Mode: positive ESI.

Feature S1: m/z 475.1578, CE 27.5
475.158	999 [precursor]
443.132	174 [C21H24NaO9+]
443.069	6
394.110	7
355.100	11 [C14H20NaO9+]
337.091	10 [C14H18NaO8+]
323.074	8 [C13H16NaO8+]
313.140	16
313.083	12
165.091	10 [C10H13O2+]
121.065	46 [C8H9O+]
93.071	6
91.055	6
85.029	9 [C4H5O2+]
What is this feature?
Ion C22H28NaO10+, likely [M+Na]+ of C22H28O10; structure open. Confidence 0.83.

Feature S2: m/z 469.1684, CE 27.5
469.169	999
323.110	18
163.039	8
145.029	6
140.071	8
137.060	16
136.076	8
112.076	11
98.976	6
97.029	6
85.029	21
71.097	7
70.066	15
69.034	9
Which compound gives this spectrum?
Mass differences fit C6H10O4 to 323.110. Fragments with one fitting formula: 140.071 C7H10NO2+, 137.060 C8H9O2+, 136.076 C8H10NO+, 112.076 C6H10NO+, 97.029 C5H5O2+, 70.066 C4H8N+.

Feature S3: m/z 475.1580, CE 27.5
475.158	999 [precursor]
443.132	542 [C21H24NaO9+]
415.137	242 [C20H24NaO8+]
411.105	43
401.144	28
383.111	32 [C19H20NaO7+]
295.101	124 [C9H20NaO9+]
294.097	79
253.090	118
252.087	124
180.066	25
165.091	265 [C10H13O2+]
137.096	30 [C9H13O+]
121.065	143 [C8H9O+]
Annotation?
Tentative composition C22H28NaO10+. Confidence 0.82.

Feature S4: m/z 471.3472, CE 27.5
471.348	999 [precursor]
425.341	707 [C29H45O2+]
235.169	603 [C15H23O2+]
221.154	612 [C14H21O2+]
191.179	354 [C14H23+]
189.164	877 [C14H21+]
175.148	746 [C13H19+]
135.117	371 [C10H15+]
133.101	440 [C10H13+]
121.102	433 [C9H13+]
119.086	997 [C9H11+]
107.086	576 [C8H11+]
105.070	643 [C8H9+]
95.086	619 [C7H11+]
What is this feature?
Likely enoxolone, CC1(C(=O)O)CCC2(C)CCC3(C)C(=CC(=O)C4C5(C)CCC(O)C(C)(C)C5CCC43C)C2C1 (C30H46O4, [M+H]+). Class: Prenol lipids. Confidence 0.84.
Possible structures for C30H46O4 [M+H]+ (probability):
- 0.84 enoxolone, CC1(C(=O)O)CCC2(C)CCC3(C)C(=CC(=O)C4C5(C)CCC(O)C(C)(C)C5CCC43C)C2C1
- 0.16 other

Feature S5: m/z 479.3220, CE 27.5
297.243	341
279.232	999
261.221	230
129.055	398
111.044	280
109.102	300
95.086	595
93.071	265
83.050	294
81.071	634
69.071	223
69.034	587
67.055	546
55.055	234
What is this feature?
Fragments with one fitting formula: 129.055 C6H9O3+, 111.044 C6H7O2+, 109.102 C8H13+, 95.086 C7H11+, 93.071 C7H9+, 83.050 C5H7O+, 81.071 C6H9+.

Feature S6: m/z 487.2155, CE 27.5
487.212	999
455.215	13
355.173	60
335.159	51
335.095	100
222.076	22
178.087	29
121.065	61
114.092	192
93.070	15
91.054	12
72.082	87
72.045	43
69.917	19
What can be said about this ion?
Mass differences fit C5H8O4 to 355.173. Fragments with one fitting formula: 121.065 C8H9O+, 114.092 C6H12NO+, 93.070 C7H9+, 91.054 C7H7+.

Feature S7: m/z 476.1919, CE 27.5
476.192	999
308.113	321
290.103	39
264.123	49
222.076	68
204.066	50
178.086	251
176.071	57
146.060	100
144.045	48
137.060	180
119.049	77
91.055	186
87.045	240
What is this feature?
Formula candidates: C24H30NO9+ (100% of fragment height). If C24H30NO9+: main product ions: 308.113 C15H18NO6+, 290.103 C15H16NO5+, 264.123 C14H18NO4+, 222.076 C11H12NO4+, 204.066 C11H10NO3+, 178.086 C10H12NO2+, 176.071 C10H10NO2+, 137.060 C8H9O2+, 119.049 C8H7O+, 91.055 C7H7+, 87.045 C4H7O2+.

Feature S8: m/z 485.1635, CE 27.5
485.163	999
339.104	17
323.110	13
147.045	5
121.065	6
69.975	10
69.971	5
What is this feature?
Tentative composition C20H30NaO12+.

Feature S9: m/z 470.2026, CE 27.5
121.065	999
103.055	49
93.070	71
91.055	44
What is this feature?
Formula candidates: C22H32NO10+ (85% of fragment height). If right, neutral C22H28O10, [M+NH4]+. If C22H32NO10+: peaks explained: 121.065 C8H9O+, 103.055 C8H7+, 93.070 C7H9+, 91.055 C7H7+.

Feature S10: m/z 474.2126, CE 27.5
400.176	92 [C22H26NO6+]
294.134	999 [C15H20NO5+]
280.118	83 [C14H18NO5+]
180.066	400 [C9H10NO3+]
166.050	35
152.071	59 [C8H10NO2+]
121.065	132 [C8H9O+]
73.029	43 [C3H5O2+]
69.071	46 [C5H9+]
Which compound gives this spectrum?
Tentative composition C25H32NO8+. Confidence 0.73.

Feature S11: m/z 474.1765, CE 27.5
400.139	130 [C21H22NO7+]
322.165	49 [C17H24NO5+]
294.097	913 [C14H16NO6+]
280.081	48
252.087	999 [C12H14NO5+]
238.071	103 [C11H12NO5+]
191.143	42 [C13H19O+]
180.066	188 [C9H10NO3+]
164.071	138 [C9H10NO2+]
135.081	47 [C9H11O+]
121.065	222 [C8H9O+]
93.071	53 [C7H9+]
91.055	40 [C7H7+]
85.029	76 [C4H5O2+]
What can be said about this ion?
Ion C24H28NO9+, likely [M+H]+ of C24H27NO9; structure open. Confidence 0.80.

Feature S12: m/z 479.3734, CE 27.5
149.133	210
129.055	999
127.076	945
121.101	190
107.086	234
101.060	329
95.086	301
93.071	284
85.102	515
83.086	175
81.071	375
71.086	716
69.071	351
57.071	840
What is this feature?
Fragments with one fitting formula: 149.133 C11H17+, 129.055 C6H9O3+, 127.076 C7H11O2+, 121.101 C9H13+, 107.086 C8H11+, 101.060 C5H9O2+, 95.086 C7H11+, 93.071 C7H9+, 85.102 C6H13+, 83.086 C6H11+.

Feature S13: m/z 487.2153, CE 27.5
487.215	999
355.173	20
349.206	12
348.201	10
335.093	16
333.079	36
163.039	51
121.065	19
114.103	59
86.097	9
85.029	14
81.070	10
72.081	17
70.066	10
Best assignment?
Formula candidates: C19H31N6O9+ (83% of fragment height). Mass differences fit C5H8O4 to 355.173. Fragments with one fitting formula: 121.065 C8H9O+, 114.103 C5H12N3+, 86.097 C5H12N+, 85.029 C4H5O2+, 81.070 C6H9+, 72.081 C4H10N+, 70.066 C4H8N+.

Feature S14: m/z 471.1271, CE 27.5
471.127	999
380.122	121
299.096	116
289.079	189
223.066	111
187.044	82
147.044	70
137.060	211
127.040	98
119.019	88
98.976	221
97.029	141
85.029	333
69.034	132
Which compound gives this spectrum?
Fragments with one fitting formula: 127.040 C6H7O3+, 97.029 C5H5O2+, 85.029 C4H5O2+.

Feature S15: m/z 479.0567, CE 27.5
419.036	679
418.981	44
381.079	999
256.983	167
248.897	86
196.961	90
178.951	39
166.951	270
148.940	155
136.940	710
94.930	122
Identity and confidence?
Likely inorganic or metal-containing ion. Confidence 0.80.

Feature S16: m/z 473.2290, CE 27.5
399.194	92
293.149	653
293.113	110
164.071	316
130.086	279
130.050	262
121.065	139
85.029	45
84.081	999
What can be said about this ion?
Fragments with one fitting formula: 130.086 C6H12NO2+, 130.050 C5H8NO3+, 121.065 C8H9O+, 84.081 C5H10N+.

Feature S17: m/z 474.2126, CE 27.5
474.213	999 [precursor]
322.129	497 [C16H20NO6+]
304.118	92 [C16H18NO5+]
278.139	296 [C15H20NO4+]
276.123	106 [C15H18NO4+]
178.086	441 [C10H12NO2+]
176.071	94 [C10H10NO2+]
162.055	52 [C9H8NO2+]
146.060	186 [C9H8NO+]
144.044	81 [C9H6NO+]
121.065	443 [C8H9O+]
103.055	86 [C8H7+]
93.070	105 [C7H9+]
91.055	86 [C7H7+]
What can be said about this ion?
Ion C25H32NO8+, likely [M+H]+ of C25H31NO8; structure open. Class: Benzene and substituted derivatives. Confidence 0.84.

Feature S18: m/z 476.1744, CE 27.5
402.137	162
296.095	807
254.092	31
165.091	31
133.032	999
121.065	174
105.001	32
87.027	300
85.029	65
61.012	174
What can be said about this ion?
Formula candidates: C24H30NO7S+ (85% of fragment height). If C24H30NO7S+: peaks explained: 402.137 C21H24NO5S+, 296.095 C14H18NO4S+, 133.032 C5H9O2S+, 121.065 C8H9O+, 87.027 C4H7S+, 85.029 C4H5O2+, 61.012 C2H5S+.

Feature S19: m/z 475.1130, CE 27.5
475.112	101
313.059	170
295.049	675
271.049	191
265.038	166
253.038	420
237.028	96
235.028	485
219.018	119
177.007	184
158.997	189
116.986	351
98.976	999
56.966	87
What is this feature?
Likely calcium adduct ion: CaC18H27O12+. Confidence 0.82.

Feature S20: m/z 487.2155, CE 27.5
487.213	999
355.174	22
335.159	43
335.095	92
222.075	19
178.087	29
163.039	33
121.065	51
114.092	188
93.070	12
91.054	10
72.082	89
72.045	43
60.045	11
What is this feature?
Mass differences fit C5H8O4 to 355.174. Fragments with one fitting formula: 121.065 C8H9O+, 114.092 C6H12NO+, 93.070 C7H9+, 91.054 C7H7+, 60.045 C2H6NO+.

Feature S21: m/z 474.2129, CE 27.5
456.359	74
400.176	53 [C22H26NO6+]
322.129	177 [C16H20NO6+]
294.134	302 [C15H20NO5+]
280.118	163 [C14H18NO5+]
180.066	98 [C9H10NO3+]
121.101	39
121.065	999 [C8H9O+]
119.086	38
107.086	56 [C8H11+]
103.055	62 [C8H7+]
95.086	42 [C7H11+]
93.070	110 [C7H9+]
91.055	84 [C7H7+]
Best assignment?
Ion C25H32NO8+, likely [M+H]+ of C25H31NO8; structure open. Confidence 0.85.

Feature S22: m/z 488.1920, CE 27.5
414.154	121 [C22H24NO7+]
308.113	999 [C15H18NO6+]
266.102	298 [C13H16NO5+]
222.076	107 [C11H12NO4+]
187.133	86 [C10H19O3+]
180.066	585 [C9H10NO3+]
169.122	76 [C10H17O2+]
151.112	180 [C10H15O+]
133.101	164 [C10H13+]
121.065	167 [C8H9O+]
109.102	77 [C8H13+]
105.070	52 [C8H9+]
87.045	407 [C4H7O2+]
86.061	94 [C4H8NO+]
Annotation?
Ion C25H30NO9+, likely [M+H]+ of C25H29NO9; structure open. Confidence 0.84.

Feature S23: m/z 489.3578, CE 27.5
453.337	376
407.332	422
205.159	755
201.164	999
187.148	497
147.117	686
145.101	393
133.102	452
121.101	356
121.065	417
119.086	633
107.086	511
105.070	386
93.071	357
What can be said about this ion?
Mass differences fit 2 H2O to 453.337. Fragments with one fitting formula: 147.117 C11H15+, 145.101 C11H13+, 133.102 C10H13+, 121.101 C9H13+, 121.065 C8H9O+, 119.086 C9H11+, 107.086 C8H11+, 105.070 C8H9+, 93.071 C7H9+.

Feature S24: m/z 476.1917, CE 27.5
476.192	999 [precursor]
324.108	357 [C15H18NO7+]
312.144	47 [C15H22NO6+]
282.097	138 [C13H16NO6+]
280.118	70 [C14H18NO5+]
264.087	104 [C13H14NO5+]
238.107	409 [C12H16NO4+]
236.092	280 [C12H14NO4+]
222.076	74 [C11H12NO4+]
194.081	112 [C10H12NO3+]
121.065	481 [C8H9O+]
103.055	91 [C8H7+]
93.070	117 [C7H9+]
91.055	92 [C7H7+]
What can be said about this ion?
Tentative composition C24H30NO9+. Confidence 0.63.

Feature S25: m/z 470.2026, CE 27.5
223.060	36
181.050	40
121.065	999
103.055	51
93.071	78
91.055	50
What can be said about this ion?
Fragments with one fitting formula: 121.065 C8H9O+, 103.055 C8H7+, 93.071 C7H9+.

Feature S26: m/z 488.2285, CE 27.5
488.228	999 [precursor]
336.144	500 [C17H22NO6+]
318.134	84 [C17H20NO5+]
292.155	232 [C16H22NO4+]
290.139	86 [C16H20NO4+]
222.076	65 [C11H12NO4+]
178.086	478 [C10H12NO2+]
176.071	104 [C10H10NO2+]
146.060	161 [C9H8NO+]
144.045	69 [C9H6NO+]
121.065	431 [C8H9O+]
103.055	79 [C8H7+]
93.070	101 [C7H9+]
91.055	83 [C7H7+]
Best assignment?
Ion C26H34NO8+, likely [M+H]+ of C26H33NO8; structure open. Confidence 0.78.

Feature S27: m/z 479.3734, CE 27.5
419.352	601 [C27H47O3+]
279.195	103 [C17H27O3+]
179.107	98 [C11H15O2+]
177.091	174 [C11H13O2+]
165.091	295 [C10H13O2+]
163.075	121 [C10H11O2+]
153.055	999 [C8H9O3+]
151.076	297 [C9H11O2+]
125.060	633 [C7H9O2+]
89.060	415
85.102	446 [C6H13+]
71.086	660 [C5H11+]
71.050	131 [C4H7O+]
57.071	725 [C4H9+]
Identity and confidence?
Tentative composition C29H51O5+. Confidence 0.78.

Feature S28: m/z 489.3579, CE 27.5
205.159	535 [C14H21O+]
203.179	296 [C15H23+]
137.060	404 [C8H9O2+]
123.117	999 [C9H15+]
121.102	267 [C9H13+]
121.065	328 [C8H9O+]
119.086	301 [C9H11+]
109.102	322 [C8H13+]
107.086	410 [C8H11+]
95.086	574 [C7H11+]
93.071	356 [C7H9+]
91.055	271 [C7H7+]
81.071	861 [C6H9+]
69.071	460 [C5H9+]
Which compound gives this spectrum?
Ion C30H49O5+, likely [M+H]+ of C30H48O5; structure open. Confidence 0.77.

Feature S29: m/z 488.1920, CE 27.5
414.155	126 [C22H24NO7+]
336.144	462 [C17H22NO6+]
308.113	999 [C15H18NO6+]
292.154	410 [C16H22NO4+]
290.139	134 [C16H20NO4+]
266.103	290 [C13H16NO5+]
222.076	120 [C11H12NO4+]
180.066	560 [C9H10NO3+]
178.086	303 [C10H12NO2+]
146.060	134 [C9H8NO+]
121.065	559 [C8H9O+]
103.055	104 [C8H7+]
93.071	123 [C7H9+]
87.045	364 [C4H7O2+]
Identity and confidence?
Ion C25H30NO9+, likely [M+H]+ of C25H29NO9; structure open. Confidence 0.84.

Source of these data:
Organism listed for the study: Osmanthus fragrans
MS platform: Q Exactive
Study: Reference metabolome of Osmanthus fragrans, several tissues, redundant spectra removed
